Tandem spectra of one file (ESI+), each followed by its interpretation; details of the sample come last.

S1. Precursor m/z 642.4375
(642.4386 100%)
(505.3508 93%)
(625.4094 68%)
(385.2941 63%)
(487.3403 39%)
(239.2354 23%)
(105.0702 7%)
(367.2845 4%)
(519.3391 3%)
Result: Precursor loses NH3 to 625.4094. Low-mass fragments fit 105.0702 C8H9+. No formula scored well. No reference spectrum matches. Observed at 4.6 min.

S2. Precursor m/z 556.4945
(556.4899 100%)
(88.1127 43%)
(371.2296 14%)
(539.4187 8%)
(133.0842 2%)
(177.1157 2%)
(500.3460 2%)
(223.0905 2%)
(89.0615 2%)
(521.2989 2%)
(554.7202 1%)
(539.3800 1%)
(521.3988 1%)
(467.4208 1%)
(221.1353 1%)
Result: Best ion formula, uncertain: C33H66NO5+. This spectrum alone may not be enough to confirm it. (p = 0.64). Observed at 5.7 min.

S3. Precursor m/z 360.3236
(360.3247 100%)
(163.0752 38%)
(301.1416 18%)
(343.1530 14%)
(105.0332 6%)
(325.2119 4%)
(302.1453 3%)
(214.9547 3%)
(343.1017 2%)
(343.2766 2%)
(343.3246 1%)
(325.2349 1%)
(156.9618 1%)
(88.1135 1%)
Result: Ion formula C22H43NNaO+; adduct and structure open. Another ion of the same compound would help confirm this. Observed at 4.1 min.

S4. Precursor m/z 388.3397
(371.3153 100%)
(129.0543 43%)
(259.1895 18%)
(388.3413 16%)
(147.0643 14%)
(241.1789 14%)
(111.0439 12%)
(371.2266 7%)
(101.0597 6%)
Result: [M+NH4]+ of C22H42O4, probably Di(2-ethylhexyl) adipate, CCCCC(CC)COC(=O)CCCCC(=O)OCC(CC)CCCC. (p = 0.85). Observed at 4.3 min.
Candidates for C22H42O4 [M+NH4]+, with the chance of each: Di(2-ethylhexyl) adipate, CCCCC(CC)COC(=O)CCCCC(=O)OCC(CC)CCCC 0.85; Dioctyl adipate, CCCCCCCCOC(=O)CCCCC(=O)OCCCCCCCC 0.07; none of these 0.08
Fragment ions: 388.3413: C22H46NO4+ (precursor); 371.3153: C22H43O4+; 259.1895: C14H27O4+ (piece *OC(=O)CCCCC(=O)OCC(CC)CCCC); 147.0643: C6H11O4+; 129.0543: C6H9O3+; 111.0439: C6H7O2+; 101.0597: C5H9O2+

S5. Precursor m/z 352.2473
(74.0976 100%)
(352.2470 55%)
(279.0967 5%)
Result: Ion formula C20H34NO4+; adduct and structure open. This scan alone may not settle the call. Observed at 6.9 min.

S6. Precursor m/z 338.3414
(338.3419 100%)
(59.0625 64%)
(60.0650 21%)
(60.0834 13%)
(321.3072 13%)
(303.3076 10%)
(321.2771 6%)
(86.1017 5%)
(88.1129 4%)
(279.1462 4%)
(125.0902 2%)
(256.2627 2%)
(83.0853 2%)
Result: Ion formula C22H44NO+; adduct and structure open. This scan alone may not settle the call. Observed at 6.5 min.

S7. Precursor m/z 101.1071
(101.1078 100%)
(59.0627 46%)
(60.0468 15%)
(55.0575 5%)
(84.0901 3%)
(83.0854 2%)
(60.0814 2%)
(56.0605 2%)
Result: Best ion formula, uncertain: C5H13N2+. This spectrum alone may not be enough to confirm it. Observed at 4.8 min.

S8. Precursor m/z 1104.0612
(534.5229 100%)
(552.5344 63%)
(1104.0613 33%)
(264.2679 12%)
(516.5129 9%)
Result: Best ion formula, uncertain: C70H139N2O6+. Much of the strong signal is not assigned to this ion. Observed at 7.1 min.

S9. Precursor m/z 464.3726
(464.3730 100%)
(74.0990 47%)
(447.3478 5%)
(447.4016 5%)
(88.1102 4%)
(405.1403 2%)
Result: Best ion formula, uncertain: C28H50NO4+. Observed at 7.8 min.

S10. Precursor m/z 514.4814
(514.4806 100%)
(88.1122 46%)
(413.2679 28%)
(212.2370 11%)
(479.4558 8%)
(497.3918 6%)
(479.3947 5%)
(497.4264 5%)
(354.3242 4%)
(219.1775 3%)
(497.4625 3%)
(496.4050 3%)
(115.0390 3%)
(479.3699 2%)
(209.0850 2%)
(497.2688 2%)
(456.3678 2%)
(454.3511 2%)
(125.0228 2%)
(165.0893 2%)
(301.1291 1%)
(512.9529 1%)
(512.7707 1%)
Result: Low-mass fragments fit 115.0390 C5H7O3+, 88.1122 C5H14N+. No formula scored well. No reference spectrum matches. Observed at 5.4 min.

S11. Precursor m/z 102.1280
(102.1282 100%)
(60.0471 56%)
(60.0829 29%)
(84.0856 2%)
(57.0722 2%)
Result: Best ion formula, uncertain: C6H16N+. Observed at 6.7 min.

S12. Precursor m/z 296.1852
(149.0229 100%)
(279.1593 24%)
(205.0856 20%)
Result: Likely Dibutyl phthalate, CCCCOC(=O)c1ccccc1C(=O)OCCCC or a close isomer (C16H22O4, [M+NH4]+). Likely class: Benzene and substituted derivatives. (p = 0.90). Observed at 4.7 min.
Candidates for C16H22O4 [M+NH4]+, with the chance of each: Dibutyl phthalate, CCCCOC(=O)c1ccccc1C(=O)OCCCC 0.45; Diisobutyl phthalate, CC(C)COC(=O)c1ccccc1C(=O)OCC(C)C 0.03; none of these 0.52
Fragment ions: 279.1593: C16H23O4+; 149.0229: C8H5O3+

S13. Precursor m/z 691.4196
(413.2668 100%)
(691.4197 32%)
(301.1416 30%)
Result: Best ion formula, uncertain: C40H60NaO8+. (p = 0.65). Observed at 7.8 min.
Fragment ions: 691.4197: C40H60NaO8+ (precursor); 301.1416: C16H22NaO4+

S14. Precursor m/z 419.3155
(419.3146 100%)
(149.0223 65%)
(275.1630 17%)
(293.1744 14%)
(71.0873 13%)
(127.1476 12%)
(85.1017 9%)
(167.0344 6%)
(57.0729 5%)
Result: Best ion formula, uncertain: C26H43O4+. This spectrum alone may not be enough to confirm it. (p = 0.79). Observed at 4.1 min.
Fragment ions: 419.3146: C26H43O4+ (precursor); 293.1744: C17H25O4+; 275.1630: C17H23O3+; 167.0344: C8H7O4+; 149.0223: C8H5O3+; 127.1476: C9H19+; 85.1017: C6H13+

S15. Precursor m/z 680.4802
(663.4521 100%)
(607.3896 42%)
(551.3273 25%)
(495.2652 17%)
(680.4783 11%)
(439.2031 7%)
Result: [M+NH4]+ of C42H63O4P; best candidate, uncertain: Tris(2,4-di-tert-butylphenyl)phosphate, CC(C)(C)c1ccc(OP(=O)(Oc2ccc(C(C)(C)C)cc2C(C)(C)C)Oc2ccc(C(C)(C)C)cc2C(C)(C)C)c(C(C)(C)C)c1. Likely class: Organic phosphoric acids and derivatives. (p = 0.55). Observed at 7.5 min.
Candidates for C42H63O4P [M+NH4]+, with the chance of each: Tris(2,4-di-tert-butylphenyl)phosphate, CC(C)(C)c1ccc(OP(=O)(Oc2ccc(C(C)(C)C)cc2C(C)(C)C)Oc2ccc(C(C)(C)C)cc2C(C)(C)C)c(C(C)(C)C)c1 0.55; tris(3,5-ditert-butylphenyl) phosphate, CC(C)(C)c1cc(OP(=O)(Oc2cc(C(C)(C)C)cc(C(C)(C)C)c2)Oc2cc(C(C)(C)C)cc(C(C)(C)C)c2)cc(C(C)(C)C)c1 0.04; none of these 0.41
Fragment ions: 680.4783: C42H67NO4P+ (precursor); 663.4521: C42H64O4P+; 607.3896: C38H56O4P+; 551.3273: C34H48O4P+; 495.2652: C30H40O4P+; 439.2031: C26H32O4P+

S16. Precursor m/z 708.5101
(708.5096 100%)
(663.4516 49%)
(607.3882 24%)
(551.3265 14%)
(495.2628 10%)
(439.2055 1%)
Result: Precursor loses C2H7N to 663.4516. Tentative formulas, best first: C46H66N3O3+ 0.24. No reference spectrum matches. Observed at 7.6 min.

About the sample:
This injection: material: lipid standards; method: positive mode; run type: standard
Dataset: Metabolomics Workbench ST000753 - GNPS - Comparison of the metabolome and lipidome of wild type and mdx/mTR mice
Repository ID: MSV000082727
